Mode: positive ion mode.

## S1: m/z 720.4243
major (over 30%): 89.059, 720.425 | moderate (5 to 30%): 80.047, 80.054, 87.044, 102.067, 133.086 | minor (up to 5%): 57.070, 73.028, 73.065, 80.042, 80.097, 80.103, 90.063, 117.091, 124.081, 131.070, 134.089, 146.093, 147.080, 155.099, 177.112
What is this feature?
Small ions: 133.086 C6H13O3+, 89.059 C4H9O2+, 87.044 C4H7O2+, 73.028 C3H5O2+, 57.070 C4H9+. Formula: undetermined. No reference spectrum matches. Observed at 8.1 min.

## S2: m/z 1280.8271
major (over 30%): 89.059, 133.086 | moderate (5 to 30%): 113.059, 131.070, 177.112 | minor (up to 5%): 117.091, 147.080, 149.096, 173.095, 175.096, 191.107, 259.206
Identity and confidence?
Small ions: 133.086 C6H13O3+, 131.070 C6H11O3+, 113.059 C6H9O2+, 89.059 C4H9O2+. Formula: undetermined. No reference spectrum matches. Observed at 8.2 min.

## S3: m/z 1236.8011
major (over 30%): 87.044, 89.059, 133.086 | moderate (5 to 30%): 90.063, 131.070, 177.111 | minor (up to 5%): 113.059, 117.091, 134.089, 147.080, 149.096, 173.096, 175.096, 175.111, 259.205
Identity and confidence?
Small ions: 133.086 C6H13O3+, 131.070 C6H11O3+, 89.059 C4H9O2+, 87.044 C4H7O2+. Formula: undetermined. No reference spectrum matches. Observed at 8.2 min.

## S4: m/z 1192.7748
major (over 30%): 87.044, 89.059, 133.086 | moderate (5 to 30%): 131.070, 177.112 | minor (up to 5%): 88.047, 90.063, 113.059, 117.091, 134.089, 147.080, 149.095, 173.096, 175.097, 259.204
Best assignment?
Small ions: 133.086 C6H13O3+, 131.070 C6H11O3+, 89.059 C4H9O2+, 87.044 C4H7O2+. Formula: undetermined. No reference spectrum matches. Observed at 8.2 min.

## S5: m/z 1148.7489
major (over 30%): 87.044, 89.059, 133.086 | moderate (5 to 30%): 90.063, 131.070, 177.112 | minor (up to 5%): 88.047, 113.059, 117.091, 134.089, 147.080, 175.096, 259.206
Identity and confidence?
Small ions: 133.086 C6H13O3+, 131.070 C6H11O3+, 89.059 C4H9O2+, 87.044 C4H7O2+. Formula: undetermined. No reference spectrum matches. Observed at 8.3 min.

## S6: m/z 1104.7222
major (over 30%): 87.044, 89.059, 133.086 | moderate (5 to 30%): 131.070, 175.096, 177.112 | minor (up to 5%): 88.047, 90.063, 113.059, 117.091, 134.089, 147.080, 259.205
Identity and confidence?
[M+NH4]+ of C54H102O21; best candidate, uncertain: CC(C)(C)CC(C)(C)c1ccc(OCCOCCOCCOCCOCCOCCOCCOCCOCCOCCOCCOCCOCCOCCOCCOCCOCCOCCOCCOCCO)cc1. Observed at 8.3 min.
Peak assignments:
  87.044: C4H7O2+
  89.059: C4H9O2+
  131.070: C6H11O3+
  133.086: C6H13O3+
  175.096: C8H15O4+
  177.112: C8H17O4+
Ranked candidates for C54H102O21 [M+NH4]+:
  CC(C)(C)CC(C)(C)c1ccc(OCCOCCOCCOCCOCCOCCOCCOCCOCCOCCOCCOCCOCCOCCOCCOCCOCCOCCOCCOCCO)cc1, p=0.52
  CCCCCCCCc1ccc(OCCOCCOCCOCCOCCOCCOCCOCCOCCOCCOCCOCCOCCOCCOCCOCCOCCOCCOCCOCCO)cc1, p=0.06
  none of these, p=0.42

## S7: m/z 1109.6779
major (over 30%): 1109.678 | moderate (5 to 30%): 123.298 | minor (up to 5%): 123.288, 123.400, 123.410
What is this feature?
Best ion formula, uncertain: C54H102NaO21+. This ion alone may not settle the call. Observed at 8.3 min.

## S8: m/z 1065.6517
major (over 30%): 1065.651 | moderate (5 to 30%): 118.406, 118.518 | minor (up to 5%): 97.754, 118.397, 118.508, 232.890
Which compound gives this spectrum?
Best ion formula, uncertain: C52H98NaO20+. This ion alone may not settle the call. Observed at 8.3 min.

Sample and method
Organism or sample type: Staphylococcus aureus
Acquired on: Q Exactive Plus
Sample metadata: strain: SA113; material: purified lipoprotein Lpl1 tryptic digest; extract: trypsin digest in MeOH/H2O 1:1
Dataset: Staphylococcus aureus lipopeptides
